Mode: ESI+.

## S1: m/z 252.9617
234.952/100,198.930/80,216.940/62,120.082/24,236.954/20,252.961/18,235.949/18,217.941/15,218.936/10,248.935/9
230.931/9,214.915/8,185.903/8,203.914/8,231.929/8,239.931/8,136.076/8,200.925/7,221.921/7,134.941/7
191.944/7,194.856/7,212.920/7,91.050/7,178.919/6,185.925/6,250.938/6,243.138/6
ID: Likely inorganic or metal-containing ion. A better scan would help confirm this. RT 0.6 min.

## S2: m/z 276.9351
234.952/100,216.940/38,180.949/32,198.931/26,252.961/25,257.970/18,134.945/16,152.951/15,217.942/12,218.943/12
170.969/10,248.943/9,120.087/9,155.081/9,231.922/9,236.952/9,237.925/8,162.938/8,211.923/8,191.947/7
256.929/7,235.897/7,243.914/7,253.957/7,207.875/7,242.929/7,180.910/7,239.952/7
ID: Likely inorganic or metal-containing ion. RT 1.0 min.

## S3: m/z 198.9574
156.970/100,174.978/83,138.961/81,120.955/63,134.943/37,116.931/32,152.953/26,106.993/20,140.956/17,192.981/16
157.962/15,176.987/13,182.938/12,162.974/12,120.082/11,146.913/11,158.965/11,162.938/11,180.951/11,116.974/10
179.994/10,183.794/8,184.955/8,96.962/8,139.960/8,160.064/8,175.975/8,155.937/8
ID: Likely inorganic or metal-containing ion. RT 1.2 min.

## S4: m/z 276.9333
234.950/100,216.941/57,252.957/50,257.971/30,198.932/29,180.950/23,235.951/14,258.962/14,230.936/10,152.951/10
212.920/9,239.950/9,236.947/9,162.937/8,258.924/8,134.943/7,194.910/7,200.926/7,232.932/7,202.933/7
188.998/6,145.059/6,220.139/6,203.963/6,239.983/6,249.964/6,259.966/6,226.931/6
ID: Likely inorganic or metal-containing ion. RT 1.3 min.

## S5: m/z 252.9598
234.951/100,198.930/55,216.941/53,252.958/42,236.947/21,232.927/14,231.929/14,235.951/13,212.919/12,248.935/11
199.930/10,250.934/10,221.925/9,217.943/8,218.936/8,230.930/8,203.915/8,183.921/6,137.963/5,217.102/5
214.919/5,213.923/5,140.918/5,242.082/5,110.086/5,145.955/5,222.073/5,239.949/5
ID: Likely inorganic or metal-containing ion. A better scan would help confirm this. RT 1.6 min.

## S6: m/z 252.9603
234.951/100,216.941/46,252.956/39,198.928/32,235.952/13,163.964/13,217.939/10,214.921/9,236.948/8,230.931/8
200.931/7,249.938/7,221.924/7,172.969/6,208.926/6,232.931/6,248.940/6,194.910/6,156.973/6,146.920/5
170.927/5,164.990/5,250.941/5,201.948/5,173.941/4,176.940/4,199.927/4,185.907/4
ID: Likely inorganic or metal-containing ion. A better scan would help confirm this. RT 2.1 min.

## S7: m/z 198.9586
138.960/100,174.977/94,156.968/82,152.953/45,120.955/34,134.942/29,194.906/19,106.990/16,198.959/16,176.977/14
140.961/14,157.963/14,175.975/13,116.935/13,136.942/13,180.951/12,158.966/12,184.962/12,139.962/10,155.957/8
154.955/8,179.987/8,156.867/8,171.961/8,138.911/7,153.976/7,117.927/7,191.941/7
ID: Likely inorganic or metal-containing ion. RT 2.2 min.

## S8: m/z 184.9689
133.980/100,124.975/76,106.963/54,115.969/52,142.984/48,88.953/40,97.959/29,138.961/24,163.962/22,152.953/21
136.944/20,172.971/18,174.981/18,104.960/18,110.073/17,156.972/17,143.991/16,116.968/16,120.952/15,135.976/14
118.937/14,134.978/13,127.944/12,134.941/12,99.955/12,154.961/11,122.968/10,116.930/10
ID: Likely inorganic or metal-containing ion. RT 2.7 min.

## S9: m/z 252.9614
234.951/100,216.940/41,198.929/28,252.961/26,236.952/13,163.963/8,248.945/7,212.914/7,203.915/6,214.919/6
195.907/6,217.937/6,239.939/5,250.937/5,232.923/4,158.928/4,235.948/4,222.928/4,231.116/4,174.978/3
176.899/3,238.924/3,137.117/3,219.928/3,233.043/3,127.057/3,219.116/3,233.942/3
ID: Likely inorganic or metal-containing ion. RT 2.7 min.

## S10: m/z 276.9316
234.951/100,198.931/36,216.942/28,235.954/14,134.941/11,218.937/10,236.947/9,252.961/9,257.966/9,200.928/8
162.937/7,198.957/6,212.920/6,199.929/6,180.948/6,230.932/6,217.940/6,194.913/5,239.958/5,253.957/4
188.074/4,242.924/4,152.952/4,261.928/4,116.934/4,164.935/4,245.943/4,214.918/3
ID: Likely inorganic or metal-containing ion. RT 2.7 min.

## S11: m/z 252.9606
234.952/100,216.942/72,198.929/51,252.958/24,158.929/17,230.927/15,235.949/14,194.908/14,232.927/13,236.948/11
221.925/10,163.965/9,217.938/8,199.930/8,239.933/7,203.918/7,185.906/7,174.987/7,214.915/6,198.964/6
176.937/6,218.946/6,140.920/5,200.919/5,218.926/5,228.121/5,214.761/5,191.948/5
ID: Neutral losses: 2 H2O to 216.942, 3 H2O to 198.929. RT 3.3 min.

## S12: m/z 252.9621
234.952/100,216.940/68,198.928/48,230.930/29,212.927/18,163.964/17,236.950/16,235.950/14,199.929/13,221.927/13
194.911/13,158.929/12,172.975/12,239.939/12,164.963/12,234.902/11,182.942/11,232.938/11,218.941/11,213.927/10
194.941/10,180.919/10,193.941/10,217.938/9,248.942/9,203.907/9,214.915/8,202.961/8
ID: Neutral losses: H2O to 234.952, 2 H2O to 216.940. RT 3.8 min.

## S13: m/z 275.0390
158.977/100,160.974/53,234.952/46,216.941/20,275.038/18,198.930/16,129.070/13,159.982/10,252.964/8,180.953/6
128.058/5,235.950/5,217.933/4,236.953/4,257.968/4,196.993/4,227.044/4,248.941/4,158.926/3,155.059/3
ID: Best ion formula, uncertain: C16H13Cl2+. Some main peaks are unassigned, so the spectrum may be mixed. RT 4.5 min.

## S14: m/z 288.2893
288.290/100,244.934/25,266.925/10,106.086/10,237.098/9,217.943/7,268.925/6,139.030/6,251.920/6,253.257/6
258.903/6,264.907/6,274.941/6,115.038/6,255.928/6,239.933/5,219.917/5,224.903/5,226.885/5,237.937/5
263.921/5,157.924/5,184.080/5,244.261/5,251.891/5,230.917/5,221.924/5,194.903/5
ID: Best ion formula, uncertain: C17H38NO2+. A better scan would help confirm this. RT 4.9 min.

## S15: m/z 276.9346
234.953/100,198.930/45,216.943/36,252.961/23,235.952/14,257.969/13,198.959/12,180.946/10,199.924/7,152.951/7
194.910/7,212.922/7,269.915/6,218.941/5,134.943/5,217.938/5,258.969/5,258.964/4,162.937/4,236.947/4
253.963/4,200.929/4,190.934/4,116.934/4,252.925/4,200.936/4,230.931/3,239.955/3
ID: Likely inorganic or metal-containing ion. RT 5.1 min.

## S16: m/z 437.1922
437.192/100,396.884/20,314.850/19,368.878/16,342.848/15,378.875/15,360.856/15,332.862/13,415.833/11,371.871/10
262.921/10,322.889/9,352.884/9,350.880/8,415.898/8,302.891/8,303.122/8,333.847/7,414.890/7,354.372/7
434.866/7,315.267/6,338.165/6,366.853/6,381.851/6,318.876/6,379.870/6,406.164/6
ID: Best ion formula, uncertain: C24H30NaO6+. This ion alone may not settle the call. Some main peaks are unassigned, so the spectrum may be mixed. RT 5.3 min.

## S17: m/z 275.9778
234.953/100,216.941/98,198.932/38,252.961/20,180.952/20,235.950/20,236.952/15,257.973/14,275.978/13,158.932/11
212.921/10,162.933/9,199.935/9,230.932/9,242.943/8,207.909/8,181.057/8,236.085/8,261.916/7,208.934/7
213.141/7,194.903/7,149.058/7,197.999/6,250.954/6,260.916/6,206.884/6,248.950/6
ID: Likely inorganic or metal-containing ion. RT 5.6 min.

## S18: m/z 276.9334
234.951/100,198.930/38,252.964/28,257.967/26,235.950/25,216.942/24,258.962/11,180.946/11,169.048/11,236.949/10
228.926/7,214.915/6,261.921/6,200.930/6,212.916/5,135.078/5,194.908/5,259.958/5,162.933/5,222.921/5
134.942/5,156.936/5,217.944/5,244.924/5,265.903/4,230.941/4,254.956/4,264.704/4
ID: Likely inorganic or metal-containing ion. RT 5.9 min.

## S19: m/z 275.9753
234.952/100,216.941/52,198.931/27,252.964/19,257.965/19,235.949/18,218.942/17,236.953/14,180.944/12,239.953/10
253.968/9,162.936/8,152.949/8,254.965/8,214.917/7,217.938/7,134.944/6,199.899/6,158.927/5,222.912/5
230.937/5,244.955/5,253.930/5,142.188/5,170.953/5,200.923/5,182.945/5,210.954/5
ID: Likely inorganic or metal-containing ion. A better scan would help confirm this. RT 6.3 min.

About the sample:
MS platform: maXis
Method: C18 reversed-phase UPLC, maXis Q-TOF, positive ESI
Clinical group: chronic periodontitis
Time: day 14 (visit 2)
Dataset: Periodontitis
Keywords: periodontitis
